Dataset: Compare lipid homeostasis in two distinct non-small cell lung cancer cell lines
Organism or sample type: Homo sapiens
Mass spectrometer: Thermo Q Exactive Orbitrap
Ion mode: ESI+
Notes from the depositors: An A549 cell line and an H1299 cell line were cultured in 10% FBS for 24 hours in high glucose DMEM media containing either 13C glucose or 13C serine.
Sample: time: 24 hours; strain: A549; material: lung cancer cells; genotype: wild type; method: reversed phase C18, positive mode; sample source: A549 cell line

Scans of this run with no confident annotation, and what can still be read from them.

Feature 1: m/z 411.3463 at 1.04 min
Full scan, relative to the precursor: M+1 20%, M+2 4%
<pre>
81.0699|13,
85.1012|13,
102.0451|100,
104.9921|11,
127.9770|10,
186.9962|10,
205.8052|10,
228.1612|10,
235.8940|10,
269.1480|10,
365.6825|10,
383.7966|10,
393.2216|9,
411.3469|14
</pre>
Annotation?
Small ions: 85.1012 C6H13+, 81.0699 C6H9+.

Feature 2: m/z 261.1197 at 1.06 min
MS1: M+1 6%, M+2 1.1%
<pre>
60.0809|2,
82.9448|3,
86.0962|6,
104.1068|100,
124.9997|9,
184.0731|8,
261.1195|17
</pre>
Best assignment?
Small ions: 104.1068 C5H14NO+, 86.0962 C5H12N+. Possible markers: 104.1068 (choline). Candidate ion formulas, none certain: C7H22N2O6P+ (score 0.14, explains 88%).

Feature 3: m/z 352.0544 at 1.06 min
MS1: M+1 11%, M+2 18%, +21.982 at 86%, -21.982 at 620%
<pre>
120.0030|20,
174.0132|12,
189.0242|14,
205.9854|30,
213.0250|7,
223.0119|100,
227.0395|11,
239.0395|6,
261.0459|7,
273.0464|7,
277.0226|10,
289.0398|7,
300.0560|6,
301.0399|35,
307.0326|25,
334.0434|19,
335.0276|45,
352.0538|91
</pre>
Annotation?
Losses from the precursor: NH3 to 335.0276, H2O to 334.0434, CH3NO to 307.0326, C5H7NO3 to 223.0119.

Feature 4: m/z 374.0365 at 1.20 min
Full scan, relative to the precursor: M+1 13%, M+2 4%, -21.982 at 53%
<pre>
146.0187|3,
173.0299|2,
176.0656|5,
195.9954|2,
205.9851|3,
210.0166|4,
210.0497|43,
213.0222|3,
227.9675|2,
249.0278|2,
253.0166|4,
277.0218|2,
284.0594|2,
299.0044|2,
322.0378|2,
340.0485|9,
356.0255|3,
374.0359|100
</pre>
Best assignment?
Losses from the precursor: H2S to 340.0485.

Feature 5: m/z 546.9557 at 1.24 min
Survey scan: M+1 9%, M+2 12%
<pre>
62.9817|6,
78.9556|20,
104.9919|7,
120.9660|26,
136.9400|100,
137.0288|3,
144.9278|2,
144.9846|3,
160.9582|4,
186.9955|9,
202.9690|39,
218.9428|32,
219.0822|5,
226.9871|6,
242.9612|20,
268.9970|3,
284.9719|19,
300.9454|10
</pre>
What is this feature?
Likely inorganic or metal-containing ion.

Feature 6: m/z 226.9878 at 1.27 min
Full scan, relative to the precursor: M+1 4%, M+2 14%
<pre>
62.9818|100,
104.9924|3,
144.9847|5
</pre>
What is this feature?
Likely salt cluster ion: C4H7O5Na4+.

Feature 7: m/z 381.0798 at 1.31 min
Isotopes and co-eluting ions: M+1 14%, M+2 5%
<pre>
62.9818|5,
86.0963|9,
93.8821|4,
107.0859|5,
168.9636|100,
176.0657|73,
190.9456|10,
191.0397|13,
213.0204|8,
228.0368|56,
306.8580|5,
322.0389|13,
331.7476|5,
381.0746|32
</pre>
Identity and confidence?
Small ions: 86.0963 C5H12N+.

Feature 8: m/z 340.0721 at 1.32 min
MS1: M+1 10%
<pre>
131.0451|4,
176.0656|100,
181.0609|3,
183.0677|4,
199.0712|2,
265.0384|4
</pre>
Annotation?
Candidate ion formulas, none certain: C10H19N3O6PS+ (score 0.12, explains 87%).
